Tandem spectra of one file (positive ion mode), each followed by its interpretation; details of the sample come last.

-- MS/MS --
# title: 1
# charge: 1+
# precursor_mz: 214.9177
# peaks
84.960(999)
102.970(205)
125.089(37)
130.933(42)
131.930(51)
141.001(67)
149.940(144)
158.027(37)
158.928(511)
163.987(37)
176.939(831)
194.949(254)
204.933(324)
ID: Reads as inorganic or metal-containing ion. Confidence 0.80. tR 3.7 min.

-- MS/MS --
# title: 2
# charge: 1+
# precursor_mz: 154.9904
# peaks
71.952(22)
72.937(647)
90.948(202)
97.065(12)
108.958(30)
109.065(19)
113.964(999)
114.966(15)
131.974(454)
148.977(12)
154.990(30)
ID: Reads as inorganic or metal-containing ion. Confidence 0.80. tR 3.7 min.

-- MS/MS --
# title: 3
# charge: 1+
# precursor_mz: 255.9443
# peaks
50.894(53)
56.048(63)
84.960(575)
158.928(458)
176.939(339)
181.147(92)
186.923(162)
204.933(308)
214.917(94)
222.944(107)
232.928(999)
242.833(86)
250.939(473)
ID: Reads as inorganic or metal-containing ion. Confidence 0.80. tR 3.9 min.

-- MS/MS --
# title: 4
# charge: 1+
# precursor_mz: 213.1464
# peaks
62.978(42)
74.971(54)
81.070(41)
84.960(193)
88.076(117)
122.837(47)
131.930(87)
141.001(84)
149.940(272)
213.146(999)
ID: Ion formula probably C10H22NaO3+. Another ion of the same compound would help confirm this. tR 4.0 min.

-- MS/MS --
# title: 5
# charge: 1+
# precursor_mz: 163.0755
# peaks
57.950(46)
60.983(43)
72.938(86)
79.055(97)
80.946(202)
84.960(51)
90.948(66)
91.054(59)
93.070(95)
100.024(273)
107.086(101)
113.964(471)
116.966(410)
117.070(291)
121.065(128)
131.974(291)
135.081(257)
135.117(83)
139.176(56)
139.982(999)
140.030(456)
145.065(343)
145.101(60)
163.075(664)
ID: Peaks explained: 145.065 C10H9O+, 135.081 C9H11O+, 117.070 C9H9+. Ion formula probably C10H11O2+. tR 4.1 min.

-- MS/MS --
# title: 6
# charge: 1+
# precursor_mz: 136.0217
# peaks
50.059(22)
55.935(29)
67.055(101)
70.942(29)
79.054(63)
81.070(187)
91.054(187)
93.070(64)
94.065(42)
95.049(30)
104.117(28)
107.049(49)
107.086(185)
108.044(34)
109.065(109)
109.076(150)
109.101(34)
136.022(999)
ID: Ion formula probably C7H6NS+. This spectrum alone may not be enough to confirm it. tR 4.1 min.

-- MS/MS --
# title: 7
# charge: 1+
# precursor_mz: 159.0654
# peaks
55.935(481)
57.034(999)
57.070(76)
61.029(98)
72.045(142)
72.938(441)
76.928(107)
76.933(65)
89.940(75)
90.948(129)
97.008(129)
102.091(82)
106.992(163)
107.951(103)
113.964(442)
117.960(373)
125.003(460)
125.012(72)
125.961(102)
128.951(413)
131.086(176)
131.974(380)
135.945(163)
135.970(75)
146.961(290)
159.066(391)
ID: Composition C7H11O4+; not identified further. This scan alone may not settle the call. tR 4.1 min.

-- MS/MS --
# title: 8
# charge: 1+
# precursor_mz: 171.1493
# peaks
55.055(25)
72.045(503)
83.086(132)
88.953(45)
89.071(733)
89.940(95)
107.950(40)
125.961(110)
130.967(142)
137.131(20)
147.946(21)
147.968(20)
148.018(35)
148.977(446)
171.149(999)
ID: [M+H]+ of C9H18N2O; best candidate, uncertain: 3-Cyclohexyl-1,1-dimethylurea, CN(C)C(=O)NC1CCCCC1. Confidence 0.59. tR 4.1 min.
Possible structures for C9H18N2O [M+H]+ (probability): 3-Cyclohexyl-1,1-dimethylurea, CN(C)C(=O)NC1CCCCC1: 59% | not listed: 41%

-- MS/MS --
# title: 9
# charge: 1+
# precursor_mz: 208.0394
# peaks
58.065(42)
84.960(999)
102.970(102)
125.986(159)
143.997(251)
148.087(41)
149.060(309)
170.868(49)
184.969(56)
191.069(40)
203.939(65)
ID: Reads as inorganic or metal-containing ion. Confidence 0.80. tR 4.1 min.

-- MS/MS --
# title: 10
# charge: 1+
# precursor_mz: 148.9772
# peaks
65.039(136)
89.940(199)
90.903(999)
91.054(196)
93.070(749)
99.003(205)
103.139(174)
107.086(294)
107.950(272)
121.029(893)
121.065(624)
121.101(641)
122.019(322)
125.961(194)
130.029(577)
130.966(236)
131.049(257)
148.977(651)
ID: Mass differences fit H2O to 130.966. tR 4.1 min.

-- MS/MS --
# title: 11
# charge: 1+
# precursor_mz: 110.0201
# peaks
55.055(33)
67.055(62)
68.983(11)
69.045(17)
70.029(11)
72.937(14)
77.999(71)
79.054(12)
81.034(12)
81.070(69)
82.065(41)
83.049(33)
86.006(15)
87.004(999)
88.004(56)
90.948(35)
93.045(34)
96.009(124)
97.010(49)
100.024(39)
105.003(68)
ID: Likely magnesium adduct ion: MgC2H4N3O+. This scan alone may not settle the call. Confidence 0.89. tR 4.2 min.

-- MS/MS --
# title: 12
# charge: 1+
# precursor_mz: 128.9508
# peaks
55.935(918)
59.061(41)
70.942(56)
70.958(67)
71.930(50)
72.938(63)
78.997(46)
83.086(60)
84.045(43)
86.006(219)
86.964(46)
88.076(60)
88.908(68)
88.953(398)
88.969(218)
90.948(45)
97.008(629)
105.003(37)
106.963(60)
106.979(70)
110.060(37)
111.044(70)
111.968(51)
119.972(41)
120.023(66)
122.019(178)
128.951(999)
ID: Reads as inorganic or metal-containing ion. Confidence 0.80. tR 4.2 min.

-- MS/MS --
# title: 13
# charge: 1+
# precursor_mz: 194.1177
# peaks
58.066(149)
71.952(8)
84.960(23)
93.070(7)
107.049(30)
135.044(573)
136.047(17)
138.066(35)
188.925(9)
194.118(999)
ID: Main product ions: 135.044 C8H7O2+, 107.049 C7H7O+, 58.066 C3H8N+. [M]+ of C11H16NO2; best candidate, uncertain: (4-carboxyphenyl)methyl-trimethylazanium, C[N+](C)(C)Cc1ccc(C(=O)O)cc1. Confidence 0.57. tR 4.2 min.
Possible structures for C11H16NO2 [M]+ (probability): (4-carboxyphenyl)methyl-trimethylazanium, C[N+](C)(C)Cc1ccc(C(=O)O)cc1: 57% | (3-carboxyphenyl)methyl-trimethylazanium, C[N+](C)(C)Cc1cccc(C(=O)O)c1: 6% | not listed: 37%

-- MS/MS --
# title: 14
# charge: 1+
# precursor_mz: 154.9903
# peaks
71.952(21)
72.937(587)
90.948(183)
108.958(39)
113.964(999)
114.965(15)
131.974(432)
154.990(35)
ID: Reads as inorganic or metal-containing ion. Confidence 0.80. tR 4.2 min.

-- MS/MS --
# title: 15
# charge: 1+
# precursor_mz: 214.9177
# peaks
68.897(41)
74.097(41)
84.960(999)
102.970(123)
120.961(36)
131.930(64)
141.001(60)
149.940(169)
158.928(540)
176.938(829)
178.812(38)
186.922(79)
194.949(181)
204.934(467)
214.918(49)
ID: Reads as inorganic or metal-containing ion. Confidence 0.80. tR 4.2 min.

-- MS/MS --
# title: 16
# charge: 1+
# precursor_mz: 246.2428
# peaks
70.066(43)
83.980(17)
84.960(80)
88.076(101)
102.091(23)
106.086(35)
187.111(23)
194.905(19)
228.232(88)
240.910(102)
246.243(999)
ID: Composition C14H32NO2+; not identified further. Class: Fatty Acyls. Confidence 0.99. tR 4.3 min.

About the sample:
Acquired on: Q Exactive
Study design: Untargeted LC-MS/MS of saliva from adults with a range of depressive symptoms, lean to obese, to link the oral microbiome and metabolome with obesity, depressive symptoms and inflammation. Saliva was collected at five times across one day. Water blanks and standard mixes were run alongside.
Run type: blank
Title: SEED - Saliva Dataset
